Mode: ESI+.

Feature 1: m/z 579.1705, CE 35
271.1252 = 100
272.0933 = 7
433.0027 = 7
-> Tentative composition C27H31O14+. A better scan would help confirm this. Much of the strong signal is not assigned to this ion. It comes off at 1388 s.

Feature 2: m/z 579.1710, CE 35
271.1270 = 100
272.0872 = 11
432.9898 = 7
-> Tentative composition C27H31O14+. A better scan would help confirm this. Much of the strong signal is not assigned to this ion. It comes off at 1396 s.

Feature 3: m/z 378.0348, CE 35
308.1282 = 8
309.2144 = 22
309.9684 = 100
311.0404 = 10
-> Likely inorganic or metal-containing ion. A better scan would help confirm this. Confidence 0.78. It comes off at 1379 s.

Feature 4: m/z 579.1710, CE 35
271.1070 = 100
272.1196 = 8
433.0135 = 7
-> Tentative composition C27H31O14+. A better scan would help confirm this. Much of the strong signal is not assigned to this ion. It comes off at 1396 s.

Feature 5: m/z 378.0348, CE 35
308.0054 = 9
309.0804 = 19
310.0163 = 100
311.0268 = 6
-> Likely inorganic or metal-containing ion. A better scan would help confirm this. Confidence 0.78. It comes off at 1381 s.

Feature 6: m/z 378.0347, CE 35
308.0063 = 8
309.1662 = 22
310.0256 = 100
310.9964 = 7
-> Likely inorganic or metal-containing ion. A better scan would help confirm this. Confidence 0.78. It comes off at 1377 s.

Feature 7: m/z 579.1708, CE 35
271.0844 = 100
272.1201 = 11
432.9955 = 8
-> Tentative composition C27H31O14+. A better scan would help confirm this. Much of the strong signal is not assigned to this ion. It comes off at 1393 s.

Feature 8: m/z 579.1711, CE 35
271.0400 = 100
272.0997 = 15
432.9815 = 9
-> Tentative composition C27H31O14+. A better scan would help confirm this. Confidence 0.88. It comes off at 1395 s.
Candidates, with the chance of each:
Rhoifolin, CC1OC(OC2C(Oc3cc(O)c4c(=O)cc(-c5ccc(O)cc5)oc4c3)OC(CO)C(O)C2O)C(O)C(O)C1O as [M+H]+ 0.21
pelargonidin-3-O-rutinoside, CC1OC(OCC2OC(Oc3cc4c(O)cc(O)cc4[o+]c3-c3ccc(O)cc3)C(O)C(O)C2O)C(O)C(O)C1O as [M]+ 0.04
other 0.75

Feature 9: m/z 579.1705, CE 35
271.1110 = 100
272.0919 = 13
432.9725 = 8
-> Tentative composition C27H31O14+. A better scan would help confirm this. Confidence 0.88. It comes off at 1392 s.
Assigned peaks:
271.1110 C20H15O+
Candidates, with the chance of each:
Rhoifolin, CC1OC(OC2C(Oc3cc(O)c4c(=O)cc(-c5ccc(O)cc5)oc4c3)OC(CO)C(O)C2O)C(O)C(O)C1O as [M+H]+ 0.21
pelargonidin-3-O-rutinoside, CC1OC(OCC2OC(Oc3cc4c(O)cc(O)cc4[o+]c3-c3ccc(O)cc3)C(O)C(O)C2O)C(O)C(O)C1O as [M]+ 0.04
other 0.75

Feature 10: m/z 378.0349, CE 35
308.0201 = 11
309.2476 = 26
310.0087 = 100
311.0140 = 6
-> Likely inorganic or metal-containing ion. A better scan would help confirm this. Confidence 0.78. It comes off at 1384 s.

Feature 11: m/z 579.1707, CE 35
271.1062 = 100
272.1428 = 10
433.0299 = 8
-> Tentative composition C27H31O14+. A better scan would help confirm this. Much of the strong signal is not assigned to this ion. It comes off at 1398 s.

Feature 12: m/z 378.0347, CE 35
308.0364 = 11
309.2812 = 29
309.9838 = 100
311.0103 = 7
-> Likely inorganic or metal-containing ion. A better scan would help confirm this. Confidence 0.78. It comes off at 1382 s.

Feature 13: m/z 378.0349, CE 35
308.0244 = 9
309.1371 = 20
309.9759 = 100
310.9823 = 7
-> Likely inorganic or metal-containing ion. A better scan would help confirm this. Confidence 0.78. It comes off at 1386 s.

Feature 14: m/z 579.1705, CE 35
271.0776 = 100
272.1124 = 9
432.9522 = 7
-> Tentative composition C27H31O14+. A better scan would help confirm this. Confidence 0.88. It comes off at 1391 s.
Assigned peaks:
271.0776 C19H11O2+
Candidates, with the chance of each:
Rhoifolin, CC1OC(OC2C(Oc3cc(O)c4c(=O)cc(-c5ccc(O)cc5)oc4c3)OC(CO)C(O)C2O)C(O)C(O)C1O as [M+H]+ 0.21
pelargonidin-3-O-rutinoside, CC1OC(OCC2OC(Oc3cc4c(O)cc(O)cc4[o+]c3-c3ccc(O)cc3)C(O)C(O)C2O)C(O)C(O)C1O as [M]+ 0.04
other 0.75

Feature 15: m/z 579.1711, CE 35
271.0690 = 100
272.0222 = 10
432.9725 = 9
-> Tentative composition C27H31O14+. A better scan would help confirm this. Much of the strong signal is not assigned to this ion. It comes off at 1394 s.

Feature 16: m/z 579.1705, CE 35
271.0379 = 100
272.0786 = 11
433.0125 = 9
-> Tentative composition C27H31O14+. A better scan would help confirm this. Confidence 0.88. It comes off at 1390 s.
Candidates, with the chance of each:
Rhoifolin, CC1OC(OC2C(Oc3cc(O)c4c(=O)cc(-c5ccc(O)cc5)oc4c3)OC(CO)C(O)C2O)C(O)C(O)C1O as [M+H]+ 0.21
pelargonidin-3-O-rutinoside, CC1OC(OCC2OC(Oc3cc4c(O)cc(O)cc4[o+]c3-c3ccc(O)cc3)C(O)C(O)C2O)C(O)C(O)C1O as [M]+ 0.04
other 0.75

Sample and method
Listed for the study as a whole: Jatropha curcas, blank sample
Instrument: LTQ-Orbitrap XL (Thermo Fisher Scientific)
Sample metadata: organism: Jatropha curcas; dev stage: stage 1 (female flower-buds); tissue: fruit; isolate: KDRI2022_SE15_JC0001
Dataset: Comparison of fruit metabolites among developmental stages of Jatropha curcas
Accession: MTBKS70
